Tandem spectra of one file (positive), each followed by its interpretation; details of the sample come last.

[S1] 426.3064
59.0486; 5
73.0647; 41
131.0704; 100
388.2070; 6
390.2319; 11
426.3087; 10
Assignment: Small ions: 131.0704 C6H11O3+, 73.0647 C4H9O+. Ranked ion formulas (unconfirmed): C20H44NO8+ (67% of fragment height). Retention time: 11.3 min.

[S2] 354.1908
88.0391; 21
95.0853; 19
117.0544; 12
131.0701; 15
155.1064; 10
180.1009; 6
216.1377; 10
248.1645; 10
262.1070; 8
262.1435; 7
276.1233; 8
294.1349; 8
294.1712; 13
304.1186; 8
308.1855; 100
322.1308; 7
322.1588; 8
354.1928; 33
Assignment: C18H28NO6+; most likely C18H27NO6 as [M+H]+. No structure assigned. Likely class: Carboxylic acids and derivatives. Retention time: 7.8 min.
Assigned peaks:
  354.1928 = C18H28NO6+ precursor
  308.1855 = C17H26NO4+ loss of CH2O2
  276.1233 = C15H18NO4+ loss of C3H10O2
  262.1435 = C15H20NO3+ loss of C3H8O3
  248.1645 = C15H22NO2+
  216.1377 = C14H18NO+
  180.1009 = C10H14NO2+
  155.1064 = C9H15O2+
  131.0701 = C6H11O3+
  117.0544 = C5H9O3+
  95.0853 = C7H11+
  88.0391 = C3H6NO2+

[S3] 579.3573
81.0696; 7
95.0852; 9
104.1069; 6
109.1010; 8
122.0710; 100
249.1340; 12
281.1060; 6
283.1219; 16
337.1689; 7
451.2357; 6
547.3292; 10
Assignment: Small ions: 122.0710 C6H8N3+, 109.1010 C8H13+, 104.1069 C5H14NO+, 95.0852 C7H11+, 81.0696 C6H9+. Retention time: 15.0 min.

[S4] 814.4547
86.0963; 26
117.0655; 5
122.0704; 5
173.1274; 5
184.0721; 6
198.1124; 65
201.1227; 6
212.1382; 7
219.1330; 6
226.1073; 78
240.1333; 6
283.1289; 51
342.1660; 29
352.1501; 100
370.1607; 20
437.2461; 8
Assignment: Small ions: 117.0655 C4H9N2O2+, 86.0963 C5H12N+. Retention time: 12.1 min.

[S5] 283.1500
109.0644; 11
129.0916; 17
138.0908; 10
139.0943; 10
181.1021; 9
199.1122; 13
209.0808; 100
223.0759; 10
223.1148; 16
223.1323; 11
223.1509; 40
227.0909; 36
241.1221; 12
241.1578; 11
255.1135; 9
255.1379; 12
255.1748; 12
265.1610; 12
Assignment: No confident match or formula. Retention time: 12.3 min.

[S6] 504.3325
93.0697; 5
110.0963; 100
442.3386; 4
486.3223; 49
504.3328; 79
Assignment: C29H46NO6+; most likely C29H45NO6 as [M+H]+. No structure assigned. Retention time: 12.0 min.
Assigned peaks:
  504.3328 = C29H46NO6+ precursor
  486.3223 = C29H44NO5+ loss of H2O
  110.0963 = C7H12N+
  93.0697 = C7H9+

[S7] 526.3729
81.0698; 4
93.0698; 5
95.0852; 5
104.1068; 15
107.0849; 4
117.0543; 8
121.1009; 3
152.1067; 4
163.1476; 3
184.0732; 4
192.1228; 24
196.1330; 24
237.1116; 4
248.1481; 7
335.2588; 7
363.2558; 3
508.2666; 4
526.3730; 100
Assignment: Small ions: 163.1476 C12H19+, 152.1067 C9H14NO+, 121.1009 C9H13+, 117.0543 C5H9O3+, 104.1068 C5H14NO+, 95.0852 C7H11+, 93.0698 C7H9+, 81.0698 C6H9+. Ranked ion formulas (unconfirmed): C29H52NO7+ (83% of fragment height). Retention time: 16.4 min.

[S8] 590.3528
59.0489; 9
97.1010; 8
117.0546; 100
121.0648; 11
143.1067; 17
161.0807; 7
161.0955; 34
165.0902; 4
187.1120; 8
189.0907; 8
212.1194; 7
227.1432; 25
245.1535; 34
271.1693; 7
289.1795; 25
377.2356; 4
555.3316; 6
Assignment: C29H52NO11+; most likely C29H48O11 as [M+NH4]+. No structure assigned. Retention time: 15.5 min.
Assigned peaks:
  289.1795 = C18H25O3+
  271.1693 = C18H23O2+
  245.1535 = C16H21O2+
  227.1432 = C16H19O+
  189.0907 = C12H13O2+
  187.1120 = C13H15O+
  165.0902 = C10H13O2+
  161.0955 = C11H13O+
  161.0807 = C7H13O4+
  143.1067 = C8H15O2+
  121.0648 = C8H9O+
  117.0546 = C5H9O3+
  97.1010 = C7H13+
  59.0489 = C3H7O+

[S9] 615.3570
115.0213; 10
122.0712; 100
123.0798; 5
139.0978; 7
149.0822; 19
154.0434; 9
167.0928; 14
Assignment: Small ions: 167.0928 C7H11N4O+, 149.0822 C7H9N4+, 139.0978 C6H11N4+, 122.0712 C6H8N3+. Retention time: 13.8 min.

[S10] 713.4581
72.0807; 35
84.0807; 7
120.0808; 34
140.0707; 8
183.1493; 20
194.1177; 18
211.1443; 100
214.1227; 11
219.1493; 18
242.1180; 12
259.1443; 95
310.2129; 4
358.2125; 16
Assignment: Small ions: 140.0707 C7H10NO2+, 120.0808 C8H10N+, 84.0807 C5H10N+, 72.0807 C4H10N+. Retention time: 12.8 min.

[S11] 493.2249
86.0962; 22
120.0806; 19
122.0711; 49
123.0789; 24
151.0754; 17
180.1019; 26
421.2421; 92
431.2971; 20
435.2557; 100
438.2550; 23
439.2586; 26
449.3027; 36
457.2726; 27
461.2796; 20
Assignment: Small ions: 151.0754 C9H11O2+, 122.0711 C6H8N3+, 120.0806 C8H10N+, 86.0962 C5H12N+. Retention time: 8.2 min.

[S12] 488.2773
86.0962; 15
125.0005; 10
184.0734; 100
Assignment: C24H43NO7P+; most likely C24H42NO7P as [M+H]+. No structure assigned. Likely class: Glycerophospholipids. Retention time: 14.1 min.
Assigned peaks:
  184.0734 = C5H15NO4P+
  125.0005 = C2H6O4P+
  86.0962 = C5H12N+

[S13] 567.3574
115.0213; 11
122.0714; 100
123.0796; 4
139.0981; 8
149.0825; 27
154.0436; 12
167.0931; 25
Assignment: Ion formula probably C29H51N4O5S+. Retention time: 13.6 min.
Assigned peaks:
  167.0931 = C7H11N4O+
  154.0436 = C6H8N3S+
  149.0825 = C7H9N4+
  139.0981 = C6H11N4+
  123.0796 = C8H11O+
  122.0714 = C6H8N3+
  115.0213 = C5H7OS+

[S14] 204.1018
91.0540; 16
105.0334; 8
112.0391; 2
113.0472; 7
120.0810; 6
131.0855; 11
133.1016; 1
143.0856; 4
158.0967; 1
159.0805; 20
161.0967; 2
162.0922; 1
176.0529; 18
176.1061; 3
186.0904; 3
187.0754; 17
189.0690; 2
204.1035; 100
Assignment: Precursor loses NH3 to 187.0754, H2O to 186.0904, CO to 176.1061, CH3NO to 159.0805. Small ions: 158.0967 C11H12N+, 143.0856 C11H11+, 133.1016 C10H13+, 131.0855 C10H11+, 120.0810 C8H10N+, 112.0391 C5H6NO2+, 91.0540 C7H7+. Retention time: 13.8 min.

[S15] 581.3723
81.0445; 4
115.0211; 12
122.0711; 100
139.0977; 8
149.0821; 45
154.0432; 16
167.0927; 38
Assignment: Small ions: 167.0927 C7H11N4O+, 149.0821 C7H9N4+, 139.0977 C6H11N4+, 122.0711 C6H8N3+. Ranked ion formulas (unconfirmed): C30H53N4O5S+ (97% of fragment height). Retention time: 15.3 min.

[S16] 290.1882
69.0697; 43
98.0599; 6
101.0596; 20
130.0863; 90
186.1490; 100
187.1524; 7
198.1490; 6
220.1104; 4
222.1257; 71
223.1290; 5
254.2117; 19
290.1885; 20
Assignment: Precursor loses HCl to 254.2117, C5H8 to 222.1257. Small ions: 130.0863 C6H12NO2+, 101.0596 C5H9O2+, 98.0599 C5H8NO+, 69.0697 C5H9+. Ranked ion formulas (unconfirmed): C14H29NO3P+ (75% of fragment height). Retention time: 8.1 min.

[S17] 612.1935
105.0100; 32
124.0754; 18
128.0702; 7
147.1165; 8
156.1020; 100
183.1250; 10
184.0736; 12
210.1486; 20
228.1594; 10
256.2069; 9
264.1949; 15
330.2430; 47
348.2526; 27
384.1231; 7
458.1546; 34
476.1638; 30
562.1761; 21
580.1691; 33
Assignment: Small ions: 156.1020 C8H14NO2+, 147.1165 C11H15+, 128.0702 C6H10NO2+, 124.0754 C7H10NO+. Retention time: 12.0 min.

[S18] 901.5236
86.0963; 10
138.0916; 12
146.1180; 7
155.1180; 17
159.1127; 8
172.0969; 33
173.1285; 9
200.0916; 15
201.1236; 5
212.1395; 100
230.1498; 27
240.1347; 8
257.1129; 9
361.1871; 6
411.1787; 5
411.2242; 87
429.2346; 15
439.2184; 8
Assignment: Small ions: 173.1285 C8H17N2O2+, 172.0969 C8H14NO3+, 159.1127 C7H15N2O2+, 155.1180 C8H15N2O+, 146.1180 C7H16NO2+, 138.0916 C8H12NO+, 86.0963 C5H12N+. Retention time: 12.0 min.

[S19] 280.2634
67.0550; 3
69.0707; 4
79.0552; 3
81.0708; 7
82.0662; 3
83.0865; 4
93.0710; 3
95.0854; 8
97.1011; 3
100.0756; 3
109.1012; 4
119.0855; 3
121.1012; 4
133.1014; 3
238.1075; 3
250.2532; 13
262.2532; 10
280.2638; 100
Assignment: Tentatively the lipid SPB 18:2;O2 (C18H35NO2, [M+H-H2O]+). Retention time: 14.6 min.
Assigned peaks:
  280.2638 = C18H34NO+ precursor
  262.2532 = C18H32N+ loss of H2O
  250.2532 = C17H32N+ loss of CH2O
  133.1014 = C10H13+
  121.1012 = C9H13+
  119.0855 = C9H11+
  109.1012 = C8H13+
  100.0756 = C5H10NO+
  97.1011 = C7H13+
  95.0854 = C7H11+
  81.0708 = C6H9+
  69.0707 = C5H9+
  67.0550 = C5H7+

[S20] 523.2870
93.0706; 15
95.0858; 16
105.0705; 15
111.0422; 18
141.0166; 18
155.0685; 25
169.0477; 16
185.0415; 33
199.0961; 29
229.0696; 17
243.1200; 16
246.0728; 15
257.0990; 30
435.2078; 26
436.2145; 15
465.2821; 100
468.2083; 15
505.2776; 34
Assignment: Ion formula probably C26H44NaO9+. Retention time: 15.0 min.
Assigned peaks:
  505.2776 = C26H42NaO8+ loss of H2O
  465.2821 = C24H42NaO7+ loss of C2H2O2
  257.0990 = C10H18NaO6+
  246.0728 = C10H14O7+•
  243.1200 = C10H20NaO5+
  199.0961 = C10H15O4+
  185.0415 = C6H10NaO5+
  169.0477 = C6H10NaO4+
  155.0685 = C6H12NaO3+
  141.0166 = C4H6NaO4+
  111.0422 = C4H8NaO2+
  105.0705 = C8H9+
  95.0858 = C7H11+
  93.0706 = C7H9+

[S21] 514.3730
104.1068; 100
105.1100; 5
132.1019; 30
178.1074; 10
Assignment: [M+H]+ of C28H51NO7; a weak lead is LDGCC 18:2, CCCCCC=CCC=CCCCCCCCC(=O)OCC(O)COC(OCC[N+](C)(C)C)C(=O)[O-] or something close to it. Likely class: Fatty Acyls. Retention time: 16.9 min.
Structure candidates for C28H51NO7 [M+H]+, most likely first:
  LDGCC 18:2, CCCCCC=CCC=CCCCCCCCC(=O)OCC(O)COC(OCC[N+](C)(C)C)C(=O)[O-] (53%)
  none of these (47%)
Assigned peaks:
  178.1074 = C7H16NO4+
  132.1019 = C6H14NO2+
  104.1068 = C5H14NO+

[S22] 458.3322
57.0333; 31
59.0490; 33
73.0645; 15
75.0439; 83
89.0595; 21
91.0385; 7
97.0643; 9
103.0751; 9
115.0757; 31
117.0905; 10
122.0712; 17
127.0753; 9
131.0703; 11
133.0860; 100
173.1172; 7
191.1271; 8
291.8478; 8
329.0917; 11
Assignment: C21H48NO9+; most likely C21H44O9 as [M+NH4]+. No structure assigned. Retention time: 9.6 min.
Structure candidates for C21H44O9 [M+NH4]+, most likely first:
  CC(O)COC(C)COCC(COCC(C)OCC(C)O)OCC(C)OCC(C)O (18%)
  CC(CO)OCC(C)OCC(C)OCC(C)OCC(C)OCC(C)OCC(O)CO (11%)
  none of these (71%)
Assigned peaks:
  191.1271 = C9H19O4+
  173.1172 = C9H17O3+
  133.0860 = C6H13O3+
  131.0703 = C6H11O3+
  127.0753 = C7H11O2+
  117.0905 = C6H13O2+
  115.0757 = C6H11O2+
  103.0751 = C5H11O2+
  97.0643 = C6H9O+
  91.0385 = C3H7O3+
  89.0595 = C4H9O2+
  75.0439 = C3H7O2+
  73.0645 = C4H9O+
  59.0490 = C3H7O+
  57.0333 = C3H5O+

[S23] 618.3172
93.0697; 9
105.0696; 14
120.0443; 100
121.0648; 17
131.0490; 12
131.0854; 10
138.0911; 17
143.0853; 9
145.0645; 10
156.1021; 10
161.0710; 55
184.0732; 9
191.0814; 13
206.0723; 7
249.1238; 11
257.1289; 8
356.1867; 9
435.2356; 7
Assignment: C35H44N3O7+; most likely C35H43N3O7 as [M+H]+. No structure assigned. Retention time: 12.4 min.
Assigned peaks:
  257.1289 = C15H17N2O2+
  249.1238 = C13H17N2O3+
  191.0814 = C10H11N2O2+
  161.0710 = C9H9N2O+
  156.1021 = C8H14NO2+
  145.0645 = C10H9O+
  143.0853 = C11H11+
  138.0911 = C8H12NO+
  131.0854 = C10H11+
  131.0490 = C9H7O+
  121.0648 = C8H9O+
  120.0443 = C7H6NO+
  105.0696 = C8H9+
  93.0697 = C7H9+

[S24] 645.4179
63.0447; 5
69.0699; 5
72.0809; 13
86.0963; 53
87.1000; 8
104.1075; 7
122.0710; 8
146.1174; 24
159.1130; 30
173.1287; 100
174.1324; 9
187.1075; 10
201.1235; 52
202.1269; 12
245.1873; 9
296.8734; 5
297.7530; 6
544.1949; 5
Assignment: Small ions: 173.1287 C8H17N2O2+, 159.1130 C7H15N2O2+, 146.1174 C7H16NO2+, 122.0710 C6H8N3+, 86.0963 C5H12N+, 72.0809 C4H10N+. Ranked ion formulas (unconfirmed): C30H57N6O9+ (62% of fragment height). Retention time: 10.5 min.

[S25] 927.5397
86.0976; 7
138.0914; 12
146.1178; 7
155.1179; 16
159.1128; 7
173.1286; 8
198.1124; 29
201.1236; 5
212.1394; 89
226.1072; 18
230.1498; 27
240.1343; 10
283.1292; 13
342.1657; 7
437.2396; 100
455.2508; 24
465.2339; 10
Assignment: Small ions: 173.1286 C8H17N2O2+, 159.1128 C7H15N2O2+, 155.1179 C8H15N2O+, 146.1178 C7H16NO2+, 138.0914 C8H12NO+. Retention time: 11.8 min.

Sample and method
Source given for the study: environmental samples
Acquired on: Q Exactive
Preparation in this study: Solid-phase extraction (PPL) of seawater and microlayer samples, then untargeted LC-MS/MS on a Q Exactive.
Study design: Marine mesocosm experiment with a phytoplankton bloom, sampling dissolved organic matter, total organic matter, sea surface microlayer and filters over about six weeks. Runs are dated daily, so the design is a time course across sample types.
Material: total organic matter
Extract: solid-phase extraction (PPL)
Setting: seaspray mesocosm
Data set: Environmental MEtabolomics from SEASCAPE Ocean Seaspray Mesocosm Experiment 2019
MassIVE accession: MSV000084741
